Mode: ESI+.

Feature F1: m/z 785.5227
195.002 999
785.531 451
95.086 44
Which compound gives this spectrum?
Best ion formula, uncertain: C41H79NaO10P+. Elutes at 19.2 min.
Peak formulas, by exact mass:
- 95.086 C7H11+
- 195.002 C3H9NaO6P+
- 785.531 C41H79NaO10P+ precursor

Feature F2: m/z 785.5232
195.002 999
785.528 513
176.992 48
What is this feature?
Best ion formula, uncertain: C41H79NaO10P+. Elutes at 19.3 min.
Peak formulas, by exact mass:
- 176.992 C3H7NaO5P+
- 195.002 C3H9NaO6P+
- 785.528 C41H79NaO10P+ precursor

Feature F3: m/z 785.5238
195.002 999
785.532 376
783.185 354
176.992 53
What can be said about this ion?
Best ion formula, uncertain: C41H79NaO10P+. Elutes at 19.5 min.
Peak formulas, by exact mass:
- 176.992 C3H7NaO5P+
- 195.002 C3H9NaO6P+
- 785.532 C41H79NaO10P+ precursor

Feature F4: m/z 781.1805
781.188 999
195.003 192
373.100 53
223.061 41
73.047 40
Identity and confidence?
Likely siloxane background ion. This scan alone may not settle the call. Elutes at 19.5 min.

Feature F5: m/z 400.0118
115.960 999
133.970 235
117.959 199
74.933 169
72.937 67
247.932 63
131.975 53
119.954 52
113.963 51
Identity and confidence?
Formula candidates: C13H15NNaO8S2+ (score 0.10, explains 81%). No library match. Elutes at 23.2 min.

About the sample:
Mass spectrometer: impact
Run type: blank
Data set: Burkholderia trimethoprim LB
